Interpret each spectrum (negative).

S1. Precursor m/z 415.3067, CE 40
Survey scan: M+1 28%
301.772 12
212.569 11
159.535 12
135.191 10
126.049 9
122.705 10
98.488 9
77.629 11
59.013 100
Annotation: Best ion formula, uncertain: C23H43O6-. RT 10.1 min.

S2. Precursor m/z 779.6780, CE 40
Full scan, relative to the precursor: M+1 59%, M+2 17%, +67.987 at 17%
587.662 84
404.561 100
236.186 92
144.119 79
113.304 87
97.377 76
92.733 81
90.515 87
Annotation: Best ion formula, uncertain: C48H91O7-. Some main peaks are unassigned, so the spectrum may be mixed. RT 10.2 min.

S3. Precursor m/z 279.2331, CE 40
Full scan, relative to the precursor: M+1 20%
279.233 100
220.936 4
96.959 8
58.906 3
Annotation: Best ion formula, uncertain: C18H31O2-. RT 10.2 min.

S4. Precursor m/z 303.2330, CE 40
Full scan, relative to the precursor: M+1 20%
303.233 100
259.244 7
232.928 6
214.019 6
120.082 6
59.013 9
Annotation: Best ion formula, uncertain: C20H31O2-. RT 10.3 min.

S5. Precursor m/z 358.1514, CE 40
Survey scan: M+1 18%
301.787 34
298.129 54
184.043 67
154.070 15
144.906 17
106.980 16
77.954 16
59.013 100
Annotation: Best ion formula, uncertain: C16H24NO8-. Some main peaks are unassigned, so the spectrum may be mixed. RT 10.3 min.

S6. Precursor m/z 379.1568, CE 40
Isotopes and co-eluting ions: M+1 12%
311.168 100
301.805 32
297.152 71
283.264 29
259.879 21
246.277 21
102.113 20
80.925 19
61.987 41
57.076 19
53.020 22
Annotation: Best ion formula, uncertain: C18H28NaO5S-. Another ion of the same compound would help confirm this. Some main peaks are unassigned, so the spectrum may be mixed. RT 10.3 min.

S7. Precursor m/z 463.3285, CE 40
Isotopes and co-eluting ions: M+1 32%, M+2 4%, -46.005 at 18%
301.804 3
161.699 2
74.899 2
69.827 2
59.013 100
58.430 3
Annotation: Best ion formula, uncertain: C24H47O8-. RT 10.3 min.

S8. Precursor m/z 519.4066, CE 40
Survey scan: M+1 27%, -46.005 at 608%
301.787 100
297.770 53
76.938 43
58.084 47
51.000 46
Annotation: Best ion formula, uncertain: C32H55O5-. Some main peaks are unassigned, so the spectrum may be mixed. RT 10.3 min.

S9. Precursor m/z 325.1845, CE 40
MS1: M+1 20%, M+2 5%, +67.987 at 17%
325.184 100 = C18H29O3S- precursor
301.817 1
301.784 2
273.874 1
239.076 1
216.009 1
197.028 3 = C9H9O3S-
184.019 2
183.011 46 = C8H7O3S-
170.003 1
85.006 1
79.956 1
61.987 7
Annotation: Best ion formula, uncertain: C18H29O3S-. Likely class: Benzene and substituted derivatives. A better scan would help confirm this. Estimated probability 0.88. RT 10.4 min.

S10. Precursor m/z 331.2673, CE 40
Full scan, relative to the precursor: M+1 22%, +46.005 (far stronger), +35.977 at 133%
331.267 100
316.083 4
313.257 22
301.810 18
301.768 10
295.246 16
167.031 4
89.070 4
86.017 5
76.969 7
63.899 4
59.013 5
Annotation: Neutral losses: H2O to 313.257, 2 H2O to 295.246. No formula scored well. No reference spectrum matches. RT 10.5 min.

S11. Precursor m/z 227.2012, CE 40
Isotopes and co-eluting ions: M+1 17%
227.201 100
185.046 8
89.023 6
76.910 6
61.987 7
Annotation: Best ion formula, uncertain: C14H27O2-. A better scan would help confirm this. RT 10.5 min.

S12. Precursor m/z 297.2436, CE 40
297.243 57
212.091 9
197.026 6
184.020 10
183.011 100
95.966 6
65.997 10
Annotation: Composition C18H33O3-; not identified further. The spectrum may be mixed. RT 10.6 min.

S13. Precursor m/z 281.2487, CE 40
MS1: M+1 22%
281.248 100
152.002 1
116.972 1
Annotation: Best ion formula, uncertain: C18H33O2-. A better scan would help confirm this. RT 10.6 min.

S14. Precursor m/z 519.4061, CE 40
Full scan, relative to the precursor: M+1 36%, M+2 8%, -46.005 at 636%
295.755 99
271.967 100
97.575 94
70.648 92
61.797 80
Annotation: Best ion formula, uncertain: C32H55O5-. A better scan would help confirm this. Some main peaks are unassigned, so the spectrum may be mixed. RT 10.6 min.

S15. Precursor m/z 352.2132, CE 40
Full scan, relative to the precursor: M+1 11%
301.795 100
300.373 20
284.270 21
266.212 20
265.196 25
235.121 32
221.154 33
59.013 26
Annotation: Best ion formula, uncertain: C19H30NO5-. A better scan would help confirm this. Some main peaks are unassigned, so the spectrum may be mixed. RT 10.7 min.

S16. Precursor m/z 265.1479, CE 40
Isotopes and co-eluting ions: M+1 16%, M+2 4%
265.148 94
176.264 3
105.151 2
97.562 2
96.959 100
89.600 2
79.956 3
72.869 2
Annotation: Composition C12H25O4S-; not identified further. A better scan would help confirm this. RT 10.7 min.

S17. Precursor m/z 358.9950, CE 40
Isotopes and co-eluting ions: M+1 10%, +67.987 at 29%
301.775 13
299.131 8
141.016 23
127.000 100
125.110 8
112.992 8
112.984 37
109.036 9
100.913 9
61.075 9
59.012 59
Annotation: Probably not a sample metabolite as such: salt cluster ion, C8H9O8F3Na3-. Estimated probability 0.96. RT 10.7 min.

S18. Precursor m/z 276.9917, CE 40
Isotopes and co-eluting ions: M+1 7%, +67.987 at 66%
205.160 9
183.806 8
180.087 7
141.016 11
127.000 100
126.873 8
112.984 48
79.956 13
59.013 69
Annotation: Probably not a sample metabolite as such: magnesium adduct ion, MgC15H6O2Cl-. Estimated probability 0.59. RT 10.7 min.

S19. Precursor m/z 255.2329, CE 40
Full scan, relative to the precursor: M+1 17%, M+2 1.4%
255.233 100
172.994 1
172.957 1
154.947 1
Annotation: Best ion formula, uncertain: C16H31O2-. A better scan would help confirm this. RT 10.8 min.

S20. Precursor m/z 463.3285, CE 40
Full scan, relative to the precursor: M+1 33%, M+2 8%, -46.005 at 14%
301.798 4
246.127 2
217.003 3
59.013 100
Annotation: Best ion formula, uncertain: C24H47O8-. A better scan would help confirm this. RT 10.8 min.

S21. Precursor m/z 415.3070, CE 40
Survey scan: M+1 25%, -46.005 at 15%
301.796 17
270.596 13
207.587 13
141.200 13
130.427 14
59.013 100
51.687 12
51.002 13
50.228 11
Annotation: Best ion formula, uncertain: C23H43O6-. Some main peaks are unassigned, so the spectrum may be mixed. RT 10.8 min.

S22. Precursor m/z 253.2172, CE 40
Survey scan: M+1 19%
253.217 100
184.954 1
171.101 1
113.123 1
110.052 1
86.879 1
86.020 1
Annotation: Best ion formula, uncertain: C16H29O2-. A better scan would help confirm this. RT 10.8 min.

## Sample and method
Organism or sample type: Homo sapiens; Rickettsia parkeri
Instrument: Thermo Q Exactive HF hybrid Orbitrap
Sample: time: 4 days; strain: A549; material: A549 cells; treatment: Rickettsia parkeri infection
Data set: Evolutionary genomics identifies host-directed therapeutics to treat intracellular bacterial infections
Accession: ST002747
